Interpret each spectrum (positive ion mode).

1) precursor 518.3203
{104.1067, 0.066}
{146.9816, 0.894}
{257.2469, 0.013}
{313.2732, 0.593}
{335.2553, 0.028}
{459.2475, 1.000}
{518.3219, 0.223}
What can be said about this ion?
A weak lead: LPC 16:0, C24H50NO7P, [M+Na]+. (p = 0.64). Retention time: 440 s.
Assigned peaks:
104.1067: C5H14NO+
146.9816: C2H5NaO4P+
313.2732: C19H37O3+
459.2475: C21H41NaO7P+ (loss of C3H9N)
518.3219: precursor

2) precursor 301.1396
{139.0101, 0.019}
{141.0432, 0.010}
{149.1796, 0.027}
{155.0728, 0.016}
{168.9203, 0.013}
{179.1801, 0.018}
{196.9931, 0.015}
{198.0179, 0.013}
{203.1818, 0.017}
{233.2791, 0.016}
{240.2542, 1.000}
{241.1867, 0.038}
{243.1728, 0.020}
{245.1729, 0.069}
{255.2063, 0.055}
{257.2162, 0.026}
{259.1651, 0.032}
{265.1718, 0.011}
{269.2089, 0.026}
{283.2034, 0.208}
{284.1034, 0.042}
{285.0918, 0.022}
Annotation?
Composition C16H22NaO4+; not identified further. This ion alone may not settle the call. Retention time: 444 s.

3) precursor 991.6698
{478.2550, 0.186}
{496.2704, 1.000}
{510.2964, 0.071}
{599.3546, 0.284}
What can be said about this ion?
Composition C48H101N2O14P2+; not identified further. This scan alone may not settle the call. (p = 0.96). Retention time: 459 s.
Assigned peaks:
478.2550: C22H41NO8P+

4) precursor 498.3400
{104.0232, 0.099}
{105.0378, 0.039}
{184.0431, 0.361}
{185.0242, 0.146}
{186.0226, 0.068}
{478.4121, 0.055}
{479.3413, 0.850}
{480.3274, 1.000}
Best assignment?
Ion formula probably C27H48NO7+. This scan alone may not settle the call. Much of the strong signal is not assigned to this ion. Retention time: 450 s.

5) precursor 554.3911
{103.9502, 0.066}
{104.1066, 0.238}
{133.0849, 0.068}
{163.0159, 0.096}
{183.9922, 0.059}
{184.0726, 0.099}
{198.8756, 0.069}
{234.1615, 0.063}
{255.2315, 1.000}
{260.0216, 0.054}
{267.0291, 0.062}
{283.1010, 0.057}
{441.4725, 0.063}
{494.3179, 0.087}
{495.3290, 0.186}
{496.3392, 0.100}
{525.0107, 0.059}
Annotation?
Ion formula probably C26H57N3O7P+. This scan alone may not settle the call. (p = 0.68). Retention time: 460 s.
Assigned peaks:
104.1066: C5H14NO+
163.0159: C5H8O4P+
184.0726: C5H15NO4P+
255.2315: C16H31O2+
496.3392: C24H51NO7P+ (loss of C2H6N2)

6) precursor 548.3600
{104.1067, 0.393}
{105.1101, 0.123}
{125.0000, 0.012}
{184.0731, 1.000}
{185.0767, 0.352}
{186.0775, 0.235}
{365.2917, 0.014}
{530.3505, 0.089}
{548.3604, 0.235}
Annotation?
A weak lead: LPC 20:3, C28H52NO7P, [M+H]+. What was isolated is the M+2 isotope of that ion. (p = 0.64). Retention time: 436 s.

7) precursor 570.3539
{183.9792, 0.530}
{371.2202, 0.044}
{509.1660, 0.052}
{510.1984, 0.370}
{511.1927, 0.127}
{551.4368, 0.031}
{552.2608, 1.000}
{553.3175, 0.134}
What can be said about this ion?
Ion formula probably C30H53NO7P+. This scan alone may not settle the call. Much of the strong signal is not assigned to this ion. Retention time: 424 s.

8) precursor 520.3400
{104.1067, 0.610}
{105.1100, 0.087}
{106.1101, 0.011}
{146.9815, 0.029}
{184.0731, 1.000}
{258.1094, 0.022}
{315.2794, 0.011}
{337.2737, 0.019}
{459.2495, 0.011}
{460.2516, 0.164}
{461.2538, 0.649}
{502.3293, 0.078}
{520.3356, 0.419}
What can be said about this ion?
A weak lead: LPC 18:2, C26H50NO7P, [M+H]+. (p = 0.60). Retention time: 448 s.
Assigned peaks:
104.1067: C5H14NO+
184.0731: C5H15NO4P+
502.3293: C26H49NO6P+ (loss of H2O)
520.3356: precursor

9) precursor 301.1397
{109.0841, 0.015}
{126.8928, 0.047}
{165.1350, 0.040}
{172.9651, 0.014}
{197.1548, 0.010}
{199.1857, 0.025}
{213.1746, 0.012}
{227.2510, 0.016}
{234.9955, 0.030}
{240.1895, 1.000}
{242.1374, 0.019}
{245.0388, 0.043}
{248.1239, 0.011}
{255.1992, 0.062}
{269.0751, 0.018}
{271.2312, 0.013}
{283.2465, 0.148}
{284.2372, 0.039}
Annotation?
Ion formula probably C16H22NaO4+. This scan alone may not settle the call. Retention time: 421 s.

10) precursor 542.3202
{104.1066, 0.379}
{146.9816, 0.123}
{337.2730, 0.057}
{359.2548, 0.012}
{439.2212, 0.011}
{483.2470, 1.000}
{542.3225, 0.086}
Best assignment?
Ion C26H50NNaO7P+, likely [M+Na]+ of C26H50NO7P; structure open. (p = 0.97). Retention time: 425 s.
Assigned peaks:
104.1066: C5H14NO+
146.9816: C2H5NaO4P+
337.2730: C21H37O3+
483.2470: C23H41NaO7P+ (loss of C3H9N)
542.3225: precursor

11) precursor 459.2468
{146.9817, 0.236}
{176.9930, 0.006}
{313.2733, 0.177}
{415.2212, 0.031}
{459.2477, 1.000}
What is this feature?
[M+Na]+ of C21H41O7P; a weak lead is C=COP(=O)(O)OCC(O)COC(=O)CCCCCCCCCCCCCCC or something close to it. Class: Glycerophospholipids. (p = 0.51). Retention time: 454 s.
Assigned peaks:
146.9817: C2H5NaO4P+
313.2733: C19H37O3+
415.2212: C19H37NaO6P+ (loss of C2H4O)
459.2477: precursor
Candidates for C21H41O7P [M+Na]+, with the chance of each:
C=COP(=O)(O)OCC(O)COC(=O)CCCCCCCCCCCCCCC, p=25%
CCCCCCCCCCCCCCCC(=O)OCC(O)COP1(=O)OCCO1 (in silico), p=10%
something else, p=65%

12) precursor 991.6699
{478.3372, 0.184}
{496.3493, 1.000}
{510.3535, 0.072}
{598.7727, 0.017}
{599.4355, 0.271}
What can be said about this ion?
Composition C48H101N2O14P2+; not identified further. This scan alone may not settle the call. (p = 0.96). Retention time: 450 s.
Assigned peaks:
510.3535: C25H53NO7P+

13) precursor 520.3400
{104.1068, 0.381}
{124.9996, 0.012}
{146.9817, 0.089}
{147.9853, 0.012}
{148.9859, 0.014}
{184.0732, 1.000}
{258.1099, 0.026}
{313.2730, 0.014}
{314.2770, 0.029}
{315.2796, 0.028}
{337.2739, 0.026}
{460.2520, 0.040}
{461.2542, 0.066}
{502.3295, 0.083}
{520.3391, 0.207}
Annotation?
Ion C26H51NO7P+, likely [M+H]+ of C26H50NO7P; structure open. (p = 0.95). Retention time: 438 s.
Assigned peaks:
104.1068: C5H14NO+
184.0732: C5H15NO4P+
502.3295: C26H49NO6P+ (loss of H2O)
520.3391: precursor

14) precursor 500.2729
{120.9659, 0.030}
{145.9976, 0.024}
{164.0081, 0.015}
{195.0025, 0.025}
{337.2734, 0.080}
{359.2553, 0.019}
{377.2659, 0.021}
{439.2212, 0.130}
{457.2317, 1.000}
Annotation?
A weak lead: LPE 18:2, C23H44NO7P, [M+Na]+. (p = 0.53). Retention time: 424 s.
Assigned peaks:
337.2734: C21H37O3+
439.2212: C21H37NaO6P+ (loss of C2H7NO)
457.2317: C21H39NaO7P+ (loss of C2H5N)

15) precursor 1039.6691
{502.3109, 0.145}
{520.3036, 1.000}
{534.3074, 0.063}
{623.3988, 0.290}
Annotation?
Ion formula probably C52H101N2O14P2+. This scan alone may not settle the call. Much of the strong signal is not assigned to this ion. Retention time: 418 s.

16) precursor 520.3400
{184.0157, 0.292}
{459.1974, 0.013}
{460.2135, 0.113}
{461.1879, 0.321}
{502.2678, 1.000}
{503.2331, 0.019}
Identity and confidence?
Composition C26H51NO7P+; not identified further. This scan alone may not settle the call. Much of the strong signal is not assigned to this ion. Retention time: 448 s.

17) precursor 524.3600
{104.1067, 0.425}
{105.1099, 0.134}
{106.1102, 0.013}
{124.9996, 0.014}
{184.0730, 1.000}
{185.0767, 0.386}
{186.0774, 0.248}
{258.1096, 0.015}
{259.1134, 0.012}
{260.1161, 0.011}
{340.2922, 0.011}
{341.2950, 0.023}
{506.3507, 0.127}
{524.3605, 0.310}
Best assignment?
Composition C26H53NO7P+; not identified further. Class: Glycerophospholipids. What was isolated is the M+2 isotope of that ion. (p = 0.97). Retention time: 464 s.

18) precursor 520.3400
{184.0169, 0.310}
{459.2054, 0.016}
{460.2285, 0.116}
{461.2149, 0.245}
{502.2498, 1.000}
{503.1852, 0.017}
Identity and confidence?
Composition C26H51NO7P+; not identified further. This scan alone may not settle the call. Much of the strong signal is not assigned to this ion. Retention time: 439 s.

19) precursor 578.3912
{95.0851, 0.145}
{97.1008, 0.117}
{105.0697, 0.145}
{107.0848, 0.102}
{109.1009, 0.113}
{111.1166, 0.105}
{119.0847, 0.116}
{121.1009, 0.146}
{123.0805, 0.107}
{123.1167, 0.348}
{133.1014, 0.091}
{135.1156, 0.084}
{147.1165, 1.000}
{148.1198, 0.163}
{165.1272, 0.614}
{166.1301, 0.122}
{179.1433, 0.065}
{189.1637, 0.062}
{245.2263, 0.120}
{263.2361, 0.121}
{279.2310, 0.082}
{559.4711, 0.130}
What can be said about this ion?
Small ions: 165.1272 C11H17O+, 147.1165 C11H15+, 133.1014 C10H13+, 123.1167 C9H15+, 123.0805 C8H11O+, 121.1009 C9H13+, 119.0847 C9H11+, 111.1166 C8H15+, 109.1009 C8H13+, 107.0848 C8H11+, 105.0697 C8H9+, 97.1008 C7H13+, 95.0851 C7H11+. Retention time: 419 s.

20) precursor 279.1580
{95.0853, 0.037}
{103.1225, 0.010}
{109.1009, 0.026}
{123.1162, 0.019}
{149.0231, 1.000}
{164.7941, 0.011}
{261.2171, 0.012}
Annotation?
[M+H]+ of C16H22O4; a weak lead is Dibutyl phthalate, CCCCOC(=O)c1ccccc1C(=O)OCCCC or something close to it. (p = 0.52). Retention time: 456 s.
Assigned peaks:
149.0231: C8H5O3+
Candidates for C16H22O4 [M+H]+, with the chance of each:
Dibutyl phthalate, CCCCOC(=O)c1ccccc1C(=O)OCCCC, p=52%
Diisobutyl phthalate, CC(C)COC(=O)c1ccccc1C(=O)OCC(C)C, p=7%
MEHP, CCCCC(CC)COC(=O)c1ccccc1C(=O)O, p=5%
something else, p=36%

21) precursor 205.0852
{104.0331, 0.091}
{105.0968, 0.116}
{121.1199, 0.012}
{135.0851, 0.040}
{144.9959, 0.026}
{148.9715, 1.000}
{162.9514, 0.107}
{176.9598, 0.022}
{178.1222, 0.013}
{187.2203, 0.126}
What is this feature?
Ion formula probably C12H13O3+. This scan alone may not settle the call. Much of the strong signal is not assigned to this ion. Retention time: 434 s.

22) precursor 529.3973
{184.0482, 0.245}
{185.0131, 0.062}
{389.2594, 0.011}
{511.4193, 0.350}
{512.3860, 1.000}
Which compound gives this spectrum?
Ion formula probably C32H53N2O4+. This scan alone may not settle the call. Much of the strong signal is not assigned to this ion. Retention time: 464 s.

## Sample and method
Source: Homo sapiens
Instrument: LTQ Velos ETD
Study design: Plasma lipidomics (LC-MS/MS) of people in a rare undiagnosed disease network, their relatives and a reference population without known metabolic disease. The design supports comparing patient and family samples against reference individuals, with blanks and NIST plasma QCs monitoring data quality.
Method: LC-MS/MS lipidomics positive mode
Material: blood plasma
Clinical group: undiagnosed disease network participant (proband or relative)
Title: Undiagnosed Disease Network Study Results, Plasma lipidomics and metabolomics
